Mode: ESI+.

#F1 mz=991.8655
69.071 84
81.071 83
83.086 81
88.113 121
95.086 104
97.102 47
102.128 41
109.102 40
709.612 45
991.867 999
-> Tentative composition C63H116NaO6+. Retention 713 s. Energy setting: 40.
Peaks:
- m/z 69.071 C5H9+
- m/z 81.071 C6H9+
- m/z 83.086 C6H11+
- m/z 95.086 C7H11+
- m/z 97.102 C7H13+
- m/z 109.102 C8H13+
- m/z 991.867 C63H116NaO6+ (precursor)

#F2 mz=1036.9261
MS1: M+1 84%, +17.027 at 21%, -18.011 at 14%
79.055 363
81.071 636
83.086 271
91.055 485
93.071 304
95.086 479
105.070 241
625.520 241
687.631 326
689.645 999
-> Composition C67H122NO6+; not identified further. Retention 717 s. Energy setting: 40.
Peaks:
- m/z 79.055 C6H7+
- m/z 81.071 C6H9+
- m/z 83.086 C6H11+
- m/z 91.055 C7H7+
- m/z 93.071 C7H9+
- m/z 95.086 C7H11+
- m/z 105.070 C8H9+
- m/z 687.631 C45H83O4+

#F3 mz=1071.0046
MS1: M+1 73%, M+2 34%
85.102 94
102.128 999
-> Tentative composition C69H132NO6+. Retention 715 s. Energy setting: 40.
Peaks:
- m/z 85.102 C6H13+

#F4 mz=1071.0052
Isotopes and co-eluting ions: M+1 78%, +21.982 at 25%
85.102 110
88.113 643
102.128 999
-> Tentative composition C69H132NO6+. Retention 720 s. Energy setting: 40.
Peaks:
- m/z 85.102 C6H13+

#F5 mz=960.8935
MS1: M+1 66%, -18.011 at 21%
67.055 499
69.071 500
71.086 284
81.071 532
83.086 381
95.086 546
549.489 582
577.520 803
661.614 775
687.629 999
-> Composition C61H118NO6+; not identified further. Retention 713 s. Energy setting: 40.
Peaks:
- m/z 67.055 C5H7+
- m/z 69.071 C5H9+
- m/z 71.086 C5H11+
- m/z 81.071 C6H9+
- m/z 83.086 C6H11+
- m/z 95.086 C7H11+

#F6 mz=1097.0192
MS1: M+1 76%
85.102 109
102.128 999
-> Tentative composition C71H134NO6+. Retention 714 s. Energy setting: 40.
Peaks:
- m/z 85.102 C6H13+

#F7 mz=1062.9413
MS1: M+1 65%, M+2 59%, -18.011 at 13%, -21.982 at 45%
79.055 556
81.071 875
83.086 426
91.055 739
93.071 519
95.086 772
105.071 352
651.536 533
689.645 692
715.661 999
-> Composition C69H124NO6+; not identified further. Likely class: Glycerolipids. Retention 715 s. Energy setting: 40.
Peaks:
- m/z 79.055 C6H7+
- m/z 81.071 C6H9+
- m/z 83.086 C6H11+
- m/z 91.055 C7H7+
- m/z 93.071 C7H9+
- m/z 95.086 C7H11+
- m/z 105.071 C8H9+

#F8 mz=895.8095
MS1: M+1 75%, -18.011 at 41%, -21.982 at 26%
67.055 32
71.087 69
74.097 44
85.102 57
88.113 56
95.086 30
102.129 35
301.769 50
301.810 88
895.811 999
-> Composition C57H108NaO5+; not identified further. This ion alone may not settle the call. Retention 713 s. Energy setting: 40.

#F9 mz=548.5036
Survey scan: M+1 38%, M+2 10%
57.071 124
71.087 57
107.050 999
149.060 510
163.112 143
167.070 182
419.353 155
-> [M+NH4]+ of C35H62O3; probably Irganox 1076, CCCCCCCCCCCCCCCCCCOC(=O)CCc1cc(C(C)(C)C)c(O)c(C(C)(C)C)c1 or a near isomer. Retention 715 s. Energy setting: 40.
Peaks:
- m/z 57.071 C4H9+
- m/z 71.087 C5H11+
- m/z 107.050 C7H7O+
- m/z 149.060 C9H9O2+
- m/z 163.112 C11H15O+
- m/z 419.353 C27H47O3+ (C8H19N lost)
Ranked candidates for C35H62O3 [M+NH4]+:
- Irganox 1076, CCCCCCCCCCCCCCCCCCOC(=O)CCc1cc(C(C)(C)C)c(O)c(C(C)(C)C)c1, p=0.82
- none of these, p=0.18

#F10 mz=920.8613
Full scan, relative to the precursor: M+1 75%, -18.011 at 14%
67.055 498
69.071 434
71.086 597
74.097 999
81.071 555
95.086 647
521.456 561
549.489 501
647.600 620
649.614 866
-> Composition C58H114NO6+; not identified further. This scan alone may not settle the call. Retention 713 s. Energy setting: 40.
Peaks:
- m/z 67.055 C5H7+
- m/z 69.071 C5H9+
- m/z 71.086 C5H11+
- m/z 81.071 C6H9+
- m/z 95.086 C7H11+
- m/z 647.600 C42H79O4+

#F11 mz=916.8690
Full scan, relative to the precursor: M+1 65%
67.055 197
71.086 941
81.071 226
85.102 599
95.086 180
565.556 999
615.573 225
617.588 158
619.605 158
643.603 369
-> Composition C59H114NO5+; not identified further. Retention 715 s. Energy setting: 40.
Peaks:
- m/z 67.055 C5H7+
- m/z 71.086 C5H11+
- m/z 81.071 C6H9+
- m/z 85.102 C6H13+
- m/z 95.086 C7H11+
- m/z 619.605 C41H79O3+

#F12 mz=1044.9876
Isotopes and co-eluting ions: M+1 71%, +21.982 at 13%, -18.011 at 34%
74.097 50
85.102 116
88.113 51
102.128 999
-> Tentative composition C67H130NO6+. Retention 713 s. Energy setting: 40.
Peaks:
- m/z 85.102 C6H13+

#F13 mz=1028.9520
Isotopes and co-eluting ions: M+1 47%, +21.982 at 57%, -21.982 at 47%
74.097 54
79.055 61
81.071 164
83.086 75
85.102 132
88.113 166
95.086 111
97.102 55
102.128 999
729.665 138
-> Tentative composition C66H124NO6+. What was isolated is the M+2 isotope of that ion. Retention 718 s. Energy setting: 40.

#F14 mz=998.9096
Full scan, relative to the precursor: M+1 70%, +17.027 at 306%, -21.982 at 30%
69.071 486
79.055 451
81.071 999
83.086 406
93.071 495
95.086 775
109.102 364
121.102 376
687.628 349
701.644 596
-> Tentative composition C64H120NO6+. Retention 716 s. Energy setting: 40.
Peaks:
- m/z 69.071 C5H9+
- m/z 79.055 C6H7+
- m/z 81.071 C6H9+
- m/z 83.086 C6H11+
- m/z 93.071 C7H9+
- m/z 95.086 C7H11+
- m/z 109.102 C8H13+
- m/z 121.102 C9H13+

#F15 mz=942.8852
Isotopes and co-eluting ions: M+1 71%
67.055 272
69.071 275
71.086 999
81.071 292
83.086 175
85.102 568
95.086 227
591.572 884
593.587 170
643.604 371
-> Likely formula C61H112O5 ([M+NH4]+, ion C61H116NO5+). Retention 716 s. Energy setting: 40.
Peaks:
- m/z 67.055 C5H7+
- m/z 69.071 C5H9+
- m/z 71.086 C5H11+
- m/z 81.071 C6H9+
- m/z 83.086 C6H11+
- m/z 85.102 C6H13+
- m/z 95.086 C7H11+

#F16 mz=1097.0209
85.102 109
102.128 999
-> Tentative composition C71H134NO6+. Retention 719 s. Energy setting: 40.
Peaks:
- m/z 85.102 C6H13+

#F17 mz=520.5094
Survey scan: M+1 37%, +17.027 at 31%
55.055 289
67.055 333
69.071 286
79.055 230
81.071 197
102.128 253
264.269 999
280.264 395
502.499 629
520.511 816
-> Composition C34H66NO2+; not identified further. Retention 722 s. Energy setting: 40.
Peaks:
- m/z 55.055 C4H7+
- m/z 67.055 C5H7+
- m/z 69.071 C5H9+
- m/z 79.055 C6H7+
- m/z 81.071 C6H9+
- m/z 102.128 C6H16N+
- m/z 280.264 C18H34NO+
- m/z 520.511 C34H66NO2+ (precursor)

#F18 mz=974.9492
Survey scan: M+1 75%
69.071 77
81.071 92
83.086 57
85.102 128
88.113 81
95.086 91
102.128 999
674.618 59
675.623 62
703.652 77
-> Small ions: 102.128 C6H16N+, 95.086 C7H11+, 88.113 C5H14N+, 85.102 C6H13+, 83.086 C6H11+, 81.071 C6H9+, 69.071 C5H9+. Retention 712 s. Energy setting: 40.

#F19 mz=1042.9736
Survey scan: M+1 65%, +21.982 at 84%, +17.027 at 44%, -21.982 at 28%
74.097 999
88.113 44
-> Tentative composition C67H128NO6+. Retention 717 s. Energy setting: 40.

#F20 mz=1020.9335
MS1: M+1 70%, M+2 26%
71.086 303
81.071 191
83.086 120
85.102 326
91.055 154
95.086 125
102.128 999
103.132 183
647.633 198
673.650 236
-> Tentative composition C67H122NO5+. This ion alone may not settle the call. Retention 718 s. Energy setting: 40.
Peaks:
- m/z 71.086 C5H11+
- m/z 81.071 C6H9+
- m/z 83.086 C6H11+
- m/z 85.102 C6H13+
- m/z 91.055 C7H7+
- m/z 95.086 C7H11+
- m/z 102.128 C6H16N+

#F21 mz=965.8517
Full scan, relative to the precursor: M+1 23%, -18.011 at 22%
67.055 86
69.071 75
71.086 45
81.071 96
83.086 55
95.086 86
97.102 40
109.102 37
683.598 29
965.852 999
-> Tentative composition C61H114NaO6+. Retention 713 s. Energy setting: 40.
Peaks:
- m/z 67.055 C5H7+
- m/z 69.071 C5H9+
- m/z 71.086 C5H11+
- m/z 81.071 C6H9+
- m/z 83.086 C6H11+
- m/z 95.086 C7H11+
- m/z 97.102 C7H13+
- m/z 109.102 C8H13+
- m/z 683.598 C43H80NaO4+
- m/z 965.852 C61H114NaO6+ (precursor)

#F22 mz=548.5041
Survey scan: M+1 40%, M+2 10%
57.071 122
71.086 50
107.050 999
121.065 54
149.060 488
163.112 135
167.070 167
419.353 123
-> [M+NH4]+ of C35H62O3; probably Irganox 1076, CCCCCCCCCCCCCCCCCCOC(=O)CCc1cc(C(C)(C)C)c(O)c(C(C)(C)C)c1 or a near isomer. Retention 719 s. Energy setting: 40.
Peaks:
- m/z 57.071 C4H9+
- m/z 71.086 C5H11+
- m/z 107.050 C7H7O+
- m/z 121.065 C8H9O+
- m/z 149.060 C9H9O2+
- m/z 163.112 C11H15O+
- m/z 167.070 C9H11O3+
- m/z 419.353 C27H47O3+ (C8H19N lost)
Ranked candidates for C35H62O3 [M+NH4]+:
- Irganox 1076, CCCCCCCCCCCCCCCCCCOC(=O)CCc1cc(C(C)(C)C)c(O)c(C(C)(C)C)c1, p=0.81
- none of these, p=0.19

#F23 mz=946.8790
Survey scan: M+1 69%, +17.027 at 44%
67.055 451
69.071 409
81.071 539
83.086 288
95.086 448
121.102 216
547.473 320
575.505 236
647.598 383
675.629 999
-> Composition C60H116NO6+; not identified further. Retention 713 s. Energy setting: 40.
Peaks:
- m/z 67.055 C5H7+
- m/z 69.071 C5H9+
- m/z 81.071 C6H9+
- m/z 83.086 C6H11+
- m/z 95.086 C7H11+
- m/z 121.102 C9H13+
- m/z 575.505 C37H67O4+

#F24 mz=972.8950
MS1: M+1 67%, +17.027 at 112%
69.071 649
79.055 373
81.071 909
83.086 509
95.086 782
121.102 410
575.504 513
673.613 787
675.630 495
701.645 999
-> Composition C62H118NO6+; not identified further. Likely class: Glycerolipids. Retention 714 s. Energy setting: 40.
Peaks:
- m/z 69.071 C5H9+
- m/z 79.055 C6H7+
- m/z 81.071 C6H9+
- m/z 83.086 C6H11+
- m/z 95.086 C7H11+
- m/z 121.102 C9H13+

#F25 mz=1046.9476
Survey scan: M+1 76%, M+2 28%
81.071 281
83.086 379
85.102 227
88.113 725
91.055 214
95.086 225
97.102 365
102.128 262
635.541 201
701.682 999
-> Tentative composition C69H124NO5+. Retention 721 s. Energy setting: 40.
Peaks:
- m/z 81.071 C6H9+
- m/z 83.086 C6H11+
- m/z 85.102 C6H13+
- m/z 91.055 C7H7+
- m/z 95.086 C7H11+
- m/z 97.102 C7H13+

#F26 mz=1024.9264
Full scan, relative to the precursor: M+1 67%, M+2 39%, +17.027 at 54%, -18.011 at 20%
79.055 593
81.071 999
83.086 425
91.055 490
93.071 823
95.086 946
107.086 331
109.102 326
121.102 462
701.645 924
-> Likely formula C66H118O6 ([M+NH4]+, ion C66H122NO6+). Retention 717 s. Energy setting: 40.
Peaks:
- m/z 79.055 C6H7+
- m/z 81.071 C6H9+
- m/z 83.086 C6H11+
- m/z 91.055 C7H7+
- m/z 93.071 C7H9+
- m/z 95.086 C7H11+
- m/z 107.086 C8H11+
- m/z 109.102 C8H13+
- m/z 121.102 C9H13+

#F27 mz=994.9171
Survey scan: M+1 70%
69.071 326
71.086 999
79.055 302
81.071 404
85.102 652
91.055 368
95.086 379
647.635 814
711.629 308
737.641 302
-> Tentative composition C65H120NO5+. Retention 719 s. Energy setting: 40.
Peaks:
- m/z 69.071 C5H9+
- m/z 71.086 C5H11+
- m/z 79.055 C6H7+
- m/z 81.071 C6H9+
- m/z 85.102 C6H13+
- m/z 91.055 C7H7+
- m/z 95.086 C7H11+

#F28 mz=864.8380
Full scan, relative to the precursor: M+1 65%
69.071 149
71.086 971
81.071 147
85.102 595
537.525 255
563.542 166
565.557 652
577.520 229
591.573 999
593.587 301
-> Tentative composition C55H110NO5+. Retention 712 s. Energy setting: 40.
Peaks:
- m/z 69.071 C5H9+
- m/z 71.086 C5H11+
- m/z 81.071 C6H9+
- m/z 85.102 C6H13+
- m/z 563.542 C37H71O3+
- m/z 565.557 C37H73O3+

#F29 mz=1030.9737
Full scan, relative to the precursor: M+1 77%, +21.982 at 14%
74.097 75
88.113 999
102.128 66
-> Tentative composition C66H128NO6+. Retention 719 s. Energy setting: 40.

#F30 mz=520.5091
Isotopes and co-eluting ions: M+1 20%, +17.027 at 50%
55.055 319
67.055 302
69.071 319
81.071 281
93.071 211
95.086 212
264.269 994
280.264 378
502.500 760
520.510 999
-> Composition C34H66NO2+; not identified further. Retention 715 s. Energy setting: 40.
Peaks:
- m/z 55.055 C4H7+
- m/z 67.055 C5H7+
- m/z 69.071 C5H9+
- m/z 81.071 C6H9+
- m/z 93.071 C7H9+
- m/z 95.086 C7H11+
- m/z 502.500 C34H64NO+ (H2O lost)
- m/z 520.510 C34H66NO2+ (precursor)

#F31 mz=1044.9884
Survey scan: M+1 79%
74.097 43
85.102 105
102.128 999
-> Tentative composition C67H130NO6+. Retention 717 s. Energy setting: 40.
Peaks:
- m/z 85.102 C6H13+

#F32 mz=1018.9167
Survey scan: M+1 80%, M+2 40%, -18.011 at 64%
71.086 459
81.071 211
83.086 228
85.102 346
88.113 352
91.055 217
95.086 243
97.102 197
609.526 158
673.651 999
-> Tentative composition C67H120NO5+. Retention 712 s. Energy setting: 40.
Peaks:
- m/z 71.086 C5H11+
- m/z 81.071 C6H9+
- m/z 83.086 C6H11+
- m/z 85.102 C6H13+
- m/z 91.055 C7H7+
- m/z 95.086 C7H11+
- m/z 97.102 C7H13+

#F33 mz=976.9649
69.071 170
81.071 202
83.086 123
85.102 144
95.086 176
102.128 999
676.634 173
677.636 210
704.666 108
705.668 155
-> Tentative composition C63H126NO5+. The call may need more than this one scan. The spectrum may be mixed. Retention 722 s. Energy setting: 40.
Peaks:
- m/z 69.071 C5H9+
- m/z 81.071 C6H9+
- m/z 83.086 C6H11+
- m/z 85.102 C6H13+
- m/z 95.086 C7H11+

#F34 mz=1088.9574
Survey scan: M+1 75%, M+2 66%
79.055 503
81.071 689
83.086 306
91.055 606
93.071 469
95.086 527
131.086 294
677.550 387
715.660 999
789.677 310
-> Tentative composition C71H126NO6+. Retention 716 s. Energy setting: 40.
Peaks:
- m/z 79.055 C6H7+
- m/z 81.071 C6H9+
- m/z 83.086 C6H11+
- m/z 91.055 C7H7+
- m/z 93.071 C7H9+
- m/z 95.086 C7H11+
- m/z 131.086 C10H11+

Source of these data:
Sample origin: Homo sapiens; Rickettsia parkeri
MS platform: Thermo Q Exactive HF hybrid Orbitrap
Study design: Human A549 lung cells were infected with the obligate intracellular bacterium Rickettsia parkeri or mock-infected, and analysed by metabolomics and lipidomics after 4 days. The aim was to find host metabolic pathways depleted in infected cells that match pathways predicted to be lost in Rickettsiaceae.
Sample: treatment: Rickettsia parkeri infection; time: 4 days; material: A549 cells; strain: A549
Study: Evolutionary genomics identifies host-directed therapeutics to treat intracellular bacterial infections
